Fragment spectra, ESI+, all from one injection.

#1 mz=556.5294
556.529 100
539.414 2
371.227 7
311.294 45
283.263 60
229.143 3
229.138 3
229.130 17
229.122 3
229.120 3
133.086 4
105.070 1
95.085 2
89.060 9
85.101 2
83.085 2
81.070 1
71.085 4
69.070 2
Best ion formula, uncertain: C34H70NO4+. (p = 0.89). CE 30.
Peak assignments: m/z 71.085 C5H11+; m/z 283.263 C18H35O2+; m/z 311.294 C20H39O2+; m/z 556.529 C34H70NO4+ (precursor)

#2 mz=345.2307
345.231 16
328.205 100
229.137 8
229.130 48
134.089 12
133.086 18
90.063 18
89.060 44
Precursor loses NH3 to 328.205. By mass alone: 133.086 C6H13O3+, 89.060 C4H9O2+. CE 30.

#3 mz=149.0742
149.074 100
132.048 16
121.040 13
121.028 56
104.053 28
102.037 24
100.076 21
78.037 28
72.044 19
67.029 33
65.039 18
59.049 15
Best ion formula, uncertain: C5H13N2OS+. (p = 0.59). CE 30.
Peak assignments: m/z 59.049 C3H7O+ (C2H6N2S lost); m/z 65.039 C5H5+ (H8N2OS lost); m/z 67.029 C3H3N2+ (C2H10OS lost); m/z 72.044 C3H6NO+ (C2H7NS lost); m/z 78.037 C2H8NS+ (C3H5NO lost); m/z 100.076 C5H10NO+ (H3NS lost); m/z 102.037 C4H8NS+ (CH5NO lost); m/z 104.053 C4H10NS+ (CH3NO lost); m/z 132.048 C5H10NOS+ (NH3 lost); m/z 149.074 C5H13N2OS+ (precursor)

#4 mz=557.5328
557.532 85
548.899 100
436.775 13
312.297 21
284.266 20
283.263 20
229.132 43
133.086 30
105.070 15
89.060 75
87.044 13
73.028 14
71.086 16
Best ion formula, uncertain: C34H70NO4+. The selected precursor is its M+1 isotope peak. CE 30.

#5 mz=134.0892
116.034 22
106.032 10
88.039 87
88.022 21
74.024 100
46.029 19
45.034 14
The ion is C6H13O3+. The selected precursor is its M+1 isotope peak. CE 30.

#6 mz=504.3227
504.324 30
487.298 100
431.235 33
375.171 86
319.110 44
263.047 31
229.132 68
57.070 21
Tentatively CC(C)(C)c1cc2c(c(C(C)(C)C)c1)OP(=O)(O)Oc1c(cc(C(C)(C)C)cc1C(C)(C)C)C2 (C29H43O4P, [M+NH4]+). (p = 0.60). CE 30.
Possible structures for C29H43O4P [M+NH4]+ (probability): CC(C)(C)c1cc2c(c(C(C)(C)C)c1)OP(=O)(O)Oc1c(cc(C(C)(C)C)cc1C(C)(C)C)C2 0.60; other 0.40
Peak assignments: m/z 57.070 C4H9+; m/z 263.047 C13H12O4P+; m/z 375.171 C21H28O4P+; m/z 431.235 C25H36O4P+ (C4H11N lost); m/z 487.298 C29H44O4P+ (NH3 lost); m/z 504.324 C29H47NO4P+ (precursor)

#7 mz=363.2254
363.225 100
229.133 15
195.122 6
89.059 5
The ion is C18H32N2NaO4+. Another ion of the same compound would help confirm this. CE 30.

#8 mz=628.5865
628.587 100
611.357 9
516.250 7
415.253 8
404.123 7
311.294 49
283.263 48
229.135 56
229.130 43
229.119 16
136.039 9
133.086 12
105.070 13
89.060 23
Best ion formula, uncertain: C38H78NO5+. Another ion of the same compound would help confirm this. CE 30.

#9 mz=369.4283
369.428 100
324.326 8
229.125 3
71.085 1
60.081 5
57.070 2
By mass alone: 71.085 C5H11+, 60.081 C3H10N+, 57.070 C4H9+. CE 30.

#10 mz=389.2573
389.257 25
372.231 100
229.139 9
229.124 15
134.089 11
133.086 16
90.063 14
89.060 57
Precursor loses NH3 to 372.231. By mass alone: 133.086 C6H13O3+, 89.060 C4H9O2+. CE 30.

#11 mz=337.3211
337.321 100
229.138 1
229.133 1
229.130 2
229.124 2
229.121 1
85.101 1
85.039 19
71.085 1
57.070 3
Likely formula C21H40N2O ([M+H]+, ion C21H41N2O+). (p = 0.72). CE 30.
Peak assignments: m/z 57.070 C4H9+; m/z 71.085 C5H11+; m/z 85.039 C3H5N2O+; m/z 337.321 C21H41N2O+ (precursor)

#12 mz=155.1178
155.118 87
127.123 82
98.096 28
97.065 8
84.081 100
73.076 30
Likely formula C8H14N2O ([M+H]+, ion C8H15N2O+). Class: Carboxylic acids and derivatives. (p = 0.84). CE 30.
Possible structures for C8H14N2O [M+H]+ (probability): 2,3,4,6,7,8,9,9a-octahydropyrido[1,2-a]pyrazin-1-one, O=C1NCCN2CCCCC12 0.07; 1,2,4,6,7,8,9,9a-octahydropyrido[1,2-a]pyrazin-3-one, O=C1CN2CCCCC2CN1 0.04; other 0.89
Peak assignments: m/z 73.076 C3H9N2+ (C5H6O lost); m/z 84.081 C5H10N+ (C3H5NO lost); m/z 97.065 C6H9O+ (C2H6N2 lost); m/z 98.096 C6H12N+ (C2H3NO lost); m/z 127.123 C7H15N2+ (CO lost); m/z 155.118 C8H15N2O+ (precursor)

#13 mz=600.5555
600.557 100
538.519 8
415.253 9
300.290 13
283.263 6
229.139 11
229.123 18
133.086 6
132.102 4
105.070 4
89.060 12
Best ion formula, uncertain: C36H74NO5+. (p = 0.74). CE 30.
Peak assignments: m/z 105.070 C8H9+; m/z 132.102 C6H14NO2+; m/z 283.263 C18H35O2+; m/z 300.290 C18H38NO2+; m/z 538.519 C34H68NO3+ (C2H6O2 lost); m/z 600.557 C36H74NO5+ (precursor)

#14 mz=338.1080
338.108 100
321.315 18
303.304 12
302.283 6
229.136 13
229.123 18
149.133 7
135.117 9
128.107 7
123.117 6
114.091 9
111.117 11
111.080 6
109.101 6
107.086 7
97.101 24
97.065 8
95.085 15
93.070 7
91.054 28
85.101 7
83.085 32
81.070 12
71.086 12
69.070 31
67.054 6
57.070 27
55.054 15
Tentative formulas, best first: C12H20NO10+ 0.83. Assuming C12H20NO10+: assigned ions: 135.117 C10H15+, 128.107 C7H14NO+, 123.117 C9H15+, 114.091 C6H12NO+, 111.117 C8H15+, 111.080 C7H11O+, 109.101 C8H13+, 107.086 C8H11+, 97.101 C7H13+, 97.065 C6H9O+, 95.085 C7H11+, 93.070 C7H9+, 91.054 C7H7+, 85.101 C6H13+, 83.085 C6H11+, 81.070 C6H9+, 71.086 C5H11+, 69.070 C5H9+, 67.054 C5H7+, 57.070 C4H9+, 55.054 C4H7+. CE 30.

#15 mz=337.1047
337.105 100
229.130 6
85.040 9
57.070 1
The ion is C15H22KO6+. Another ion of the same compound would help confirm this. CE 30.

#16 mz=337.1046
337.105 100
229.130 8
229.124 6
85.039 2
The ion is C15H22KO6+. Another ion of the same compound would help confirm this. CE 30.

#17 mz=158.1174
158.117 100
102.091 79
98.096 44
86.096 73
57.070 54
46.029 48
Likely formula C8H15NO2 ([M+H]+, ion C8H16NO2+). (p = 0.82). CE 30.
Peak assignments: m/z 46.029 CH4NO+; m/z 57.070 C4H9+; m/z 86.096 C5H12N+ (C3H4O2 lost); m/z 98.096 C6H12N+ (C2H4O2 lost); m/z 102.091 C5H12NO+ (C3H4O lost); m/z 158.117 C8H16NO2+ (precursor)

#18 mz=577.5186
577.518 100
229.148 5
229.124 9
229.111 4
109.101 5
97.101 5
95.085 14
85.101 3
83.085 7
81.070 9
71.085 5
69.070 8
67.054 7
Best ion formula, uncertain: C37H69O4+. CE 30.
Peak assignments: m/z 67.054 C5H7+; m/z 69.070 C5H9+; m/z 71.085 C5H11+; m/z 81.070 C6H9+; m/z 83.085 C6H11+; m/z 85.101 C6H13+; m/z 95.085 C7H11+; m/z 97.101 C7H13+; m/z 109.101 C8H13+; m/z 577.518 C37H69O4+ (precursor)

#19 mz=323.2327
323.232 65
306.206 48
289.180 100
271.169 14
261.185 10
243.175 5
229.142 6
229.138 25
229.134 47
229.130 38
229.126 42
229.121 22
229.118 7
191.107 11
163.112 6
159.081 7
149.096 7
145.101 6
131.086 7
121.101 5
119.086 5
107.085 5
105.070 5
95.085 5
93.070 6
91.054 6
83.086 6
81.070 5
The ion is C18H31N2O3+. Another ion of the same compound would help confirm this. Some main peaks are unassigned, so the spectrum may be mixed. CE 30.
